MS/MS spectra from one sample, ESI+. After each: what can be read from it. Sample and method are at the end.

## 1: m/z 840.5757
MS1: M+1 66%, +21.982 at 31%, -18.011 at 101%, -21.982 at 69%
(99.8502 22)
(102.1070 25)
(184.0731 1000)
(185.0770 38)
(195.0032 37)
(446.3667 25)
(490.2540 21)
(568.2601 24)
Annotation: Tentative composition C46H83NO10P+. Estimated probability 0.69. Eluted at 6.1 min. Energy setting: 30.
Peaks: m/z 184.0731 C5H15NO4P+

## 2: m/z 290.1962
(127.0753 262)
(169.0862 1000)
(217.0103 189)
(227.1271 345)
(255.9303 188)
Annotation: Tentative composition C14H28NO5+. A better scan would help confirm this. Much of the strong signal is not assigned to this ion. The spectrum may be mixed. Eluted at 6.1 min. Energy setting: 30.

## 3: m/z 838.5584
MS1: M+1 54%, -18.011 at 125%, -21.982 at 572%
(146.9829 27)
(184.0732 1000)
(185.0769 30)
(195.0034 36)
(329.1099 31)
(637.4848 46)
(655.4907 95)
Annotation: Tentative composition C44H82NNaO10P+. Another ion of the same compound would help confirm this. Estimated probability 0.86. Eluted at 6.1 min. Energy setting: 30.

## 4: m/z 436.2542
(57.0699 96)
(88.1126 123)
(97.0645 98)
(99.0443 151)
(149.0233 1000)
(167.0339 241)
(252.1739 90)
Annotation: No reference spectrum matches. No confident formula. Small ions: 99.0443 C5H7O2+, 97.0645 C6H9O+, 57.0699 C4H9+. The spectrum may be mixed. Eluted at 6.1 min. Energy setting: 30.

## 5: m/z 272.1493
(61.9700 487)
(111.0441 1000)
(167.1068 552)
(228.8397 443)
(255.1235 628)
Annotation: Composition C13H22NO5+; not identified further. A better scan would help confirm this. The spectrum may be mixed. Eluted at 6.1 min. Energy setting: 30.

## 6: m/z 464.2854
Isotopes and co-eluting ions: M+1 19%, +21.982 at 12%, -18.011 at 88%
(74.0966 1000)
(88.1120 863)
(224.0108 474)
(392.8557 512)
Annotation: Tentative composition C22H42NO9+. Another ion of the same compound would help confirm this. Estimated probability 0.63. Eluted at 6.1 min. Energy setting: 30.
Peaks: m/z 74.0966 C4H12N+; m/z 88.1120 C5H14N+

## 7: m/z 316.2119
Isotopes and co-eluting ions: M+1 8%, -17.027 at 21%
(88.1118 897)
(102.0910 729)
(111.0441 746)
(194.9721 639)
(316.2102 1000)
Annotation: Tentative composition C16H30NO5+. Estimated probability 0.77. Eluted at 6.1 min. Energy setting: 30.
Peaks: m/z 88.1118 C5H14N+; m/z 102.0910 C5H12NO+; m/z 111.0441 C6H7O2+; m/z 316.2102 C16H30NO5+ (precursor)

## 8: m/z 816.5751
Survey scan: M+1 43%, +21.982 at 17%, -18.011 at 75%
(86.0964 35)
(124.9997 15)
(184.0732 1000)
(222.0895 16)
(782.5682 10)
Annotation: Likely the lipid PC 36:3;O2 (C44H82NO10P, [M+H]+). Estimated probability 0.88. Eluted at 6.1 min. Energy setting: 30.
Peaks: m/z 184.0732 C5H15NO4P+

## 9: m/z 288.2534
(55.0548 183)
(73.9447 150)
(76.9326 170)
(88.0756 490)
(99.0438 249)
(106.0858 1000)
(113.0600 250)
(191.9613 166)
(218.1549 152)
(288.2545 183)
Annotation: Tentatively Lauryl diethanolamide, CCCCCCCCCCCC(=O)N(CCO)CCO or a related isomer (C16H33NO3, [M+H]+). Estimated probability 0.62. The spectrum may be mixed. Eluted at 6.1 min. Energy setting: 30.
Structure candidates for C16H33NO3 [M+H]+, most likely first: 0.62 Lauryl diethanolamide, CCCCCCCCCCCC(=O)N(CCO)CCO; 0.38 not listed
Peaks: m/z 55.0548 C4H7+; m/z 88.0756 C4H10NO+; m/z 99.0438 C5H7O2+; m/z 106.0858 C4H12NO2+; m/z 113.0600 C6H9O2+; m/z 288.2545 C16H34NO3+ (precursor)

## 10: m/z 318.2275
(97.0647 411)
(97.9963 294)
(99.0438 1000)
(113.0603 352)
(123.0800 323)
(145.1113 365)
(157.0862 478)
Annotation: Tentative composition C16H32NO5+. Estimated probability 0.83. The spectrum may be mixed. Eluted at 6.1 min. Energy setting: 30.
Peaks: m/z 97.0647 C6H9O+; m/z 99.0438 C5H7O2+; m/z 113.0603 C6H9O2+; m/z 123.0800 C8H11O+; m/z 157.0862 C8H13O3+

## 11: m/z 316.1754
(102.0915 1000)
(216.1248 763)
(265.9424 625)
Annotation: Tentative composition C15H26NO6+. The spectrum may be mixed. Eluted at 6.1 min. Energy setting: 30.

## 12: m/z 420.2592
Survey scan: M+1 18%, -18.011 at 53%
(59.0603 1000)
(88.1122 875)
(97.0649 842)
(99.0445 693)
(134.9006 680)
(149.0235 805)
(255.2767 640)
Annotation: Tentative composition C20H38NO8+. A better scan would help confirm this. Estimated probability 0.83. Eluted at 6.1 min. Energy setting: 30.
Peaks: m/z 88.1122 C5H14N+; m/z 97.0649 C6H9O+; m/z 99.0445 C5H7O2+; m/z 149.0235 C8H5O3+

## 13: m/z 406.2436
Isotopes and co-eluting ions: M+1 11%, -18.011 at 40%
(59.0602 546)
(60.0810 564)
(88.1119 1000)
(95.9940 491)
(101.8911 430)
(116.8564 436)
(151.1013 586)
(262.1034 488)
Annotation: Tentative composition C19H36NO8+. A better scan would help confirm this. Much of the strong signal is not assigned to this ion. Eluted at 6.1 min. Energy setting: 30.

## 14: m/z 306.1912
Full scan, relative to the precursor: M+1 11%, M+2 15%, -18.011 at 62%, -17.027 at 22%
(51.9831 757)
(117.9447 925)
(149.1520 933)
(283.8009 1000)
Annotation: Tentative composition C14H28NO6+. A better scan would help confirm this. Much of the strong signal is not assigned to this ion. Eluted at 6.1 min. Energy setting: 30.

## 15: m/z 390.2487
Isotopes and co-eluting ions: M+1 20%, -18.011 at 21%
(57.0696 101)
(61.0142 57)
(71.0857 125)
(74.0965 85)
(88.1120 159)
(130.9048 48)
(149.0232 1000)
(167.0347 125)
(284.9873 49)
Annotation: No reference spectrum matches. No confident formula. Small ions: 88.1120 C5H14N+, 74.0965 C4H12N+, 71.0857 C5H11+, 57.0696 C4H9+. Eluted at 6.1 min. Energy setting: 30.

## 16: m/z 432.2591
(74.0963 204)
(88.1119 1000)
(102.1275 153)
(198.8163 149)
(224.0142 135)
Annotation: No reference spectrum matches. No confident formula. Small ions: 102.1275 C6H16N+, 88.1119 C5H14N+, 74.0963 C4H12N+. The spectrum may be mixed. Eluted at 6.1 min. Energy setting: 30.

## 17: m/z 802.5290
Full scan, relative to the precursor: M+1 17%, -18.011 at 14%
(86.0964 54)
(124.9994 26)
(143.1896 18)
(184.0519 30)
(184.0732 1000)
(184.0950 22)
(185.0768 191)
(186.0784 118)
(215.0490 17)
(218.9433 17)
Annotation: Likely the lipid PC 38:9 (C46H74NO8P, [M+H]+). The selected precursor is its M+2 isotope peak. Estimated probability 0.89. Eluted at 6.1 min. Energy setting: 30.

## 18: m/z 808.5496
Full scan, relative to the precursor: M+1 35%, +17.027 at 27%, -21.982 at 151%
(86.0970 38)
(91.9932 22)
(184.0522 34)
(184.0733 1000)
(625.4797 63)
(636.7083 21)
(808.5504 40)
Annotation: Tentative composition C45H79NO9P+. Eluted at 6.1 min. Energy setting: 30.
Peaks: m/z 184.0733 C5H15NO4P+; m/z 625.4797 C33H70O8P+; m/z 808.5504 C45H79NO9P+ (precursor)

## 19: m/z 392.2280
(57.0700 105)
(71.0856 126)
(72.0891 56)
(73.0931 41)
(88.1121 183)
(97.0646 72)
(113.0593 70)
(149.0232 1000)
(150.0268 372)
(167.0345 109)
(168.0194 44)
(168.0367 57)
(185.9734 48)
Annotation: Tentative composition C18H34NO8+. Another ion of the same compound would help confirm this. Estimated probability 0.69. The spectrum may be mixed. Eluted at 6.1 min. Energy setting: 30.
Peaks: m/z 57.0700 C4H9+; m/z 71.0856 C5H11+; m/z 88.1121 C5H14N+; m/z 97.0646 C6H9O+; m/z 113.0593 C6H9O2+; m/z 149.0232 C8H5O3+; m/z 167.0345 C8H7O4+

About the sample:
Source: Caenorhabditis elegans
Acquired on: Thermo Orbitrap ID-X Tribrid
Study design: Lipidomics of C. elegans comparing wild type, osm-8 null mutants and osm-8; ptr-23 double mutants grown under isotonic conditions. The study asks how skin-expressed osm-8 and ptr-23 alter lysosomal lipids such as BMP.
Method: positive mode lipidomics, C18
Genotype: osm-8(dr170) mutant
Time: day 1 adult
Medium: NGM plates with OP50, 51 mM NaCl
Material: whole worms (day 1 adults)
Project: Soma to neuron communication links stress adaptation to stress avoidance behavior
